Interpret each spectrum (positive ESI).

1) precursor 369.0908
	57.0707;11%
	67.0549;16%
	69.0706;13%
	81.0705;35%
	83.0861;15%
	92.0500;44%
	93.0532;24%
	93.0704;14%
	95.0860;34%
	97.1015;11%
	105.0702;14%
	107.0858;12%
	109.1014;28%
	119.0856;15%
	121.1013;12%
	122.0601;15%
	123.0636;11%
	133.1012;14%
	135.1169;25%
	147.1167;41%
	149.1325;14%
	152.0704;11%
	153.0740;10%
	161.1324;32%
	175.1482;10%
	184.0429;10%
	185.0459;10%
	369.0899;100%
Likely Pantoprazole sulfide, COc1ccnc(CSc2nc3ccc(OC(F)F)cc3[nH]2)c1OC (C16H15F2N3O3S, [M+H]+). What was isolated is the M+1 isotope of that ion. Confidence 0.83. RT = 344 s

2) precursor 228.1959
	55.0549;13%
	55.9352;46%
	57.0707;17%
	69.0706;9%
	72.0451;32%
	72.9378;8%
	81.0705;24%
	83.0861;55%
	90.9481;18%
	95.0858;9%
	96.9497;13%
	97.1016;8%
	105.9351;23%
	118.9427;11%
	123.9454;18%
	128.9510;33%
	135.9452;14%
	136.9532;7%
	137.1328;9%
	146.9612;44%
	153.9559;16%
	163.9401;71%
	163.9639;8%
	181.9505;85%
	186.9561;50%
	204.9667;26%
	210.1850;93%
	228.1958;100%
Composition C13H26NO2+; not identified further. Much of the strong signal is not assigned to this ion. RT = 345 s

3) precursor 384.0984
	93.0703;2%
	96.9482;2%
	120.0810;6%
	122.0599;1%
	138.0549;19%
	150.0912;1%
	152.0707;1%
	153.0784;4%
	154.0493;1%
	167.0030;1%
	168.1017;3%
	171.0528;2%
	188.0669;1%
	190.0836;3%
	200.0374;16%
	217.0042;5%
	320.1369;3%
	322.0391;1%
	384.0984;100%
Tentatively Omeprazole sulfone, COc1ccc2nc(S(=O)(=O)Cc3ncc(C)c(OC)c3C)[nH]c2c1 (C17H19N3O4S, [M+Na]+). Likely class: Benzimidazoles. Confidence 0.68. RT = 349 s.
Fragment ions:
- 93.0703 C7H9+
- 120.0810 C8H10N+
- 122.0599 C7H8NO+
- 138.0549 C7H8NO2+
- 150.0912 C9H12NO+
- 152.0707 C8H10NO2+
- 153.0784 C8H11NO2+•
- 168.1017 C9H14NO2+
- 171.0528 C8H8N2NaO+
- 188.0669 C6H10N3O4+ (loss of C11H9NaS)
- 217.0042 C8H6N2NaO2S+ (loss of C9H13NO2)
- 320.1369 C17H19N3NaO2+ (loss of O2S)
- 384.0984 C17H19N3NaO4S+ (precursor)
Possible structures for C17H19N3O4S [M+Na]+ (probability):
- Omeprazole sulfone, COc1ccc2nc(S(=O)(=O)Cc3ncc(C)c(OC)c3C)[nH]c2c1 0.68
- COc1ccc2c(c1)N=C(S(=O)Cc1ncc(C)c(OC)c1C)[NH+]2[O-] 0.05
- 5-hydroxyomeprazole, COc1ccc2nc([S+]([O-])Cc3ncc(CO)c(OC)c3C)[nH]c2c1 0.04
- something else 0.23

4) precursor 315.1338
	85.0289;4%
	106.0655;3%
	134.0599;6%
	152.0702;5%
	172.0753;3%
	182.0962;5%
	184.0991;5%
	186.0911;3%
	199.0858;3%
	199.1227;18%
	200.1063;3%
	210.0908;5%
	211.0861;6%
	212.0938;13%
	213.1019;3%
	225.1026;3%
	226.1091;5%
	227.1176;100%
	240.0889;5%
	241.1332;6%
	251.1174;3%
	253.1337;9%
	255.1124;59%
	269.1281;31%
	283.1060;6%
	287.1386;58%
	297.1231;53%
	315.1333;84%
[M+H]+ of C17H18N2O4; a weak lead is C=CC1=C(C)C(=O)NC1=Cc1[nH]c(C=O)c(CCC(=O)O)c1C or something close to it. RT = 350 s

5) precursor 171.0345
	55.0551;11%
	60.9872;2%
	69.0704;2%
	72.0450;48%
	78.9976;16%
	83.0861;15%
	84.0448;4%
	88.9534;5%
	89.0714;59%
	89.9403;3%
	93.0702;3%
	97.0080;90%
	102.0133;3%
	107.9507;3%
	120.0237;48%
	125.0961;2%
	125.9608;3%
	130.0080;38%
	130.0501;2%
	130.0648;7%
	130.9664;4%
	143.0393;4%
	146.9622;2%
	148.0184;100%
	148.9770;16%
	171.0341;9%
Unassigned. RT = 351 s

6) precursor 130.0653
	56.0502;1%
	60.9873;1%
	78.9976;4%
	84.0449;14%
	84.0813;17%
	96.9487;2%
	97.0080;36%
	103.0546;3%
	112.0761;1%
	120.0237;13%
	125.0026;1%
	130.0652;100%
Composition C9H8N+; not identified further. RT = 351 s

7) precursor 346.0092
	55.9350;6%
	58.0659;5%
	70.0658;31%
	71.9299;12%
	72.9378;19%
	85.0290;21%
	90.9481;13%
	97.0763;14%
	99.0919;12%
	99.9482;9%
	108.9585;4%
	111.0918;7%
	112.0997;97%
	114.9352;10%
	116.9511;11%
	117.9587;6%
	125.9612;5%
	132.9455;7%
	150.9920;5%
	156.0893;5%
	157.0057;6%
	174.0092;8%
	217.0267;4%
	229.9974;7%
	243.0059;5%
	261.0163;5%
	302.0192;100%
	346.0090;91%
Probably not a sample metabolite as such: iron adduct ion, FeC10H14N2O8+. Confidence 0.72. RT = 352 s

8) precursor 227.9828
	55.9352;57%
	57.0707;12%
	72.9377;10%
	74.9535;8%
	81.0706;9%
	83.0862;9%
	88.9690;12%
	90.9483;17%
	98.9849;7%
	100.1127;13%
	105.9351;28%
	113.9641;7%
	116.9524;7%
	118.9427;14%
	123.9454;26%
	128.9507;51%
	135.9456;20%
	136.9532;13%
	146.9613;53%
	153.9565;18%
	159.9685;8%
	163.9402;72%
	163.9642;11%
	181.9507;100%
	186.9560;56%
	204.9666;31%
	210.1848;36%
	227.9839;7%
Reads as inorganic or metal-containing ion. Confidence 0.80. RT = 352 s

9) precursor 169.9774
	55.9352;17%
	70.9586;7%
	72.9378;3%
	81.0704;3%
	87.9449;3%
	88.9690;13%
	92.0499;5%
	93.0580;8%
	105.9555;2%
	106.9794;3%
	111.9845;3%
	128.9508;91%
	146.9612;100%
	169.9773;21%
Reads as inorganic or metal-containing ion. Confidence 0.80. RT = 355 s

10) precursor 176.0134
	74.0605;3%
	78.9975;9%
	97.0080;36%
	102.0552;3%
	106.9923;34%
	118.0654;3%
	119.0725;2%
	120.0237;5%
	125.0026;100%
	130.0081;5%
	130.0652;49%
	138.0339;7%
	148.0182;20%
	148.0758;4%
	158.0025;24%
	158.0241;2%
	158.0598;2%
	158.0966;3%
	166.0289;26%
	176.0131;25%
Neutral losses: H2O to 158.0025, CO to 148.0182. RT = 356 s

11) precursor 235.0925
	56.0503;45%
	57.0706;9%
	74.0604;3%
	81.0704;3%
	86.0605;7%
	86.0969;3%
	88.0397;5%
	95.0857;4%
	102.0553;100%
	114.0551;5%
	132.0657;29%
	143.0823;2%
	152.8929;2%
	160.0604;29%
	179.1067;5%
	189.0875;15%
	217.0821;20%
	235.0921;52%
Likely Ethylenediaminetriacetic acid, O=C(O)CNCCN(CC(=O)O)CC(=O)O (C8H14N2O6, [M+H]+). Likely class: Carboxylic acids and derivatives. Confidence 0.71. RT = 357 s.
Fragment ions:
- 56.0503 C3H6N+ (loss of C5H9NO6)
- 57.0706 C4H9+ (loss of C4H6N2O6)
- 86.0605 C4H8NO+ (loss of C4H7NO5)
- 88.0397 C3H6NO2+ (loss of C5H9NO4)
- 102.0553 C4H8NO2+ (loss of C4H7NO4)
- 114.0551 C5H8NO2+ (loss of C3H7NO4)
- 132.0657 C5H10NO3+ (loss of C3H5NO3)
- 160.0604 C6H10NO4+ (loss of C2H5NO2)
- 189.0875 C7H13N2O4+ (loss of CH2O2)
- 217.0821 C8H13N2O5+ (loss of H2O)
- 235.0921 C8H15N2O6+ (precursor)
Possible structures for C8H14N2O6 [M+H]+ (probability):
- Ethylenediaminetriacetic acid, O=C(O)CNCCN(CC(=O)O)CC(=O)O 0.71
- something else 0.29

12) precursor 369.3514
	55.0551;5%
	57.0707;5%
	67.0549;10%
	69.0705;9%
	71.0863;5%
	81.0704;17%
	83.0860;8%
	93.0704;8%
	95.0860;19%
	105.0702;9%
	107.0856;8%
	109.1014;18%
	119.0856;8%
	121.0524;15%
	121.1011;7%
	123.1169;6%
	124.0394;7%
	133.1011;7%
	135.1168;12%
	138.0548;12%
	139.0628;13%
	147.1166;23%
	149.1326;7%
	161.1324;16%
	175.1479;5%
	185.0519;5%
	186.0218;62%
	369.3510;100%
Best ion formula, uncertain: C27H45+. Likely class: Steroids and steroid derivatives. Confidence 0.89. RT = 358 s.
Fragment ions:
- 55.0551 C4H7+
- 57.0707 C4H9+
- 67.0549 C5H7+
- 69.0705 C5H9+
- 71.0863 C5H11+
- 81.0704 C6H9+
- 83.0860 C6H11+
- 93.0704 C7H9+
- 95.0860 C7H11+
- 105.0702 C8H9+
- 107.0856 C8H11+
- 109.1014 C8H13+
- 119.0856 C9H11+
- 121.1011 C9H13+
- 123.1169 C9H15+
- 133.1011 C10H13+
- 135.1168 C10H15+
- 147.1166 C11H15+
- 149.1326 C11H17+
- 161.1324 C12H17+
- 175.1479 C13H19+ (loss of C14H26)
- 369.3510 C27H45+ (precursor)

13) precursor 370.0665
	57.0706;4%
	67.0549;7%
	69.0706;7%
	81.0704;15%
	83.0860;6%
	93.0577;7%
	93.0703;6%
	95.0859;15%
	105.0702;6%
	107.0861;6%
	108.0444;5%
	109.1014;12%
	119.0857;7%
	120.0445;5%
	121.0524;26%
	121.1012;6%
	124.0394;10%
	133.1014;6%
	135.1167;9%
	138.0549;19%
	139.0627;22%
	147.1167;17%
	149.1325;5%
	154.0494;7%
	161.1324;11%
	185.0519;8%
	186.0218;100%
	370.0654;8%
Tentatively COc1c(CS(=O)c2nc3ccc(OC(F)F)cc3[nH]2)[nH]ccc1=O (C15H13F2N3O4S, [M+H]+). Likely class: Benzimidazoles. Confidence 0.56. RT = 358 s.
Fragment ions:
- 57.0706 C4H9+
- 67.0549 C5H7+
- 69.0706 C5H9+
- 81.0704 C6H9+
- 83.0860 C6H11+
- 93.0703 C7H9+
- 95.0859 C7H11+
- 105.0702 C8H9+
- 108.0444 C6H6NO+
- 119.0857 C9H11+
- 120.0445 C7H6NO+
- 121.0524 C7H7NO+•
- 121.1012 C9H13+
- 124.0394 C6H6NO2+
- 133.1014 C10H13+
- 138.0549 C7H8NO2+
- 139.0627 C7H9NO2+•
- 370.0654 C15H14F2N3O4S+ (precursor)
Possible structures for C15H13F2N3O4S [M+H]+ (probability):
- COc1c(CS(=O)c2nc3ccc(OC(F)F)cc3[nH]2)[nH]ccc1=O 0.56
- COc1ccnc(CS(=O)c2nc3ccc(OC(F)F)cc3[nH]2)c1O (in silico) 0.03
- something else 0.41

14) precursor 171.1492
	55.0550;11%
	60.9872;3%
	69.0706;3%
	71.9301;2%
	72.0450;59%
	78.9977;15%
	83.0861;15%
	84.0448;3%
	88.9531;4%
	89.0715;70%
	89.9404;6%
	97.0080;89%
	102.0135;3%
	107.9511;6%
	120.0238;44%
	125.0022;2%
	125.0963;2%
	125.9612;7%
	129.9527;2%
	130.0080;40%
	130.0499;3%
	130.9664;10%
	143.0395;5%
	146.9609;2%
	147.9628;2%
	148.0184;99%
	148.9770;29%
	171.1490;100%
C9H19N2O+; most likely C9H18N2O as [M+H]+. No structure assigned. Much of the strong signal is not assigned to this ion. RT = 359 s

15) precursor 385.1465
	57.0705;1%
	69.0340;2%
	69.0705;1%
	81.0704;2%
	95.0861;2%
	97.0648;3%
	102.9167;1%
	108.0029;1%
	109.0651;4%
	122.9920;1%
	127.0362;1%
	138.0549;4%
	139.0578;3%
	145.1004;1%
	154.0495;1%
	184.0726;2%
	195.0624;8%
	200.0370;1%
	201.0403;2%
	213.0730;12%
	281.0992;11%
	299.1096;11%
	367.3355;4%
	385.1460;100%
Composition C16H26NaO9+; not identified further. RT = 359 s

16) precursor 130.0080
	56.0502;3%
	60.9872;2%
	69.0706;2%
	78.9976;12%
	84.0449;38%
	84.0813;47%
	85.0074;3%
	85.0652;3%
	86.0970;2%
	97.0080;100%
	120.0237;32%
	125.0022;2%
Probably not a sample metabolite as such: aluminium adduct ion, AlC3H5NO3+. Confidence 0.52. RT = 359 s

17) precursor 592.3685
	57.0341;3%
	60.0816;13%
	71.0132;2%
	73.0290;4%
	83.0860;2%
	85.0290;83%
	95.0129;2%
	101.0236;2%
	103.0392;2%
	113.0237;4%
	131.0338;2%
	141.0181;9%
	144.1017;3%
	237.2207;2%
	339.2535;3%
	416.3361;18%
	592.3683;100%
C29H54NO11+; most likely C29H53NO11 as [M+H]+. No structure assigned. Likely class: Fatty Acyls. Confidence 0.85. RT = 360 s.
Fragment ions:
- 60.0816 C3H10N+
- 73.0290 C3H5O2+
- 85.0290 C4H5O2+
- 113.0237 C5H5O3+
- 141.0181 C6H5O4+
- 339.2535 C20H35O4+
- 592.3683 C29H54NO11+ (precursor)
Possible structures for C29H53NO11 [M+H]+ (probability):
- C[N+](C)(C)CC(CC(=O)[O-])OC(=O)CCCCCCCCCCCCCCCOC1OC(C(=O)O)C(O)C(O)C1O (in silico) 0.17
- something else 0.83

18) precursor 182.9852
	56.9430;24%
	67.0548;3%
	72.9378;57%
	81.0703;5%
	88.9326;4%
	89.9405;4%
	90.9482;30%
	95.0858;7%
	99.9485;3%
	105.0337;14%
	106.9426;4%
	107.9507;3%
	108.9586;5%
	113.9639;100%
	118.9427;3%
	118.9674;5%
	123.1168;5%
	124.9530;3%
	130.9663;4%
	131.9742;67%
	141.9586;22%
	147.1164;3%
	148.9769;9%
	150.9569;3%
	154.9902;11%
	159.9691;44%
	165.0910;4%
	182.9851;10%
Reads as inorganic or metal-containing ion. This scan alone may not settle the call. Confidence 0.78. RT = 362 s

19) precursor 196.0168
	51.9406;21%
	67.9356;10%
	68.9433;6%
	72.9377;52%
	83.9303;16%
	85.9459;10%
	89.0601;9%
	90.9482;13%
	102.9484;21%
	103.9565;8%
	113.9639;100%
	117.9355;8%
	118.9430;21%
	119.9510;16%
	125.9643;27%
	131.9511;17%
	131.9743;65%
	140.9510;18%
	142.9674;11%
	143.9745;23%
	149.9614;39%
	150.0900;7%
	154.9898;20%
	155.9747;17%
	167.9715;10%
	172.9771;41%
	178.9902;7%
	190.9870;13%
Reads as inorganic or metal-containing ion. Confidence 0.80. RT = 362 s

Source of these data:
Organism: Homo sapiens
Study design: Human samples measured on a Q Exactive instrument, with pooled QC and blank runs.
Method: Q Exactive
Project: data grenoble-08-06-2020-blabla
Tags: chu
Repository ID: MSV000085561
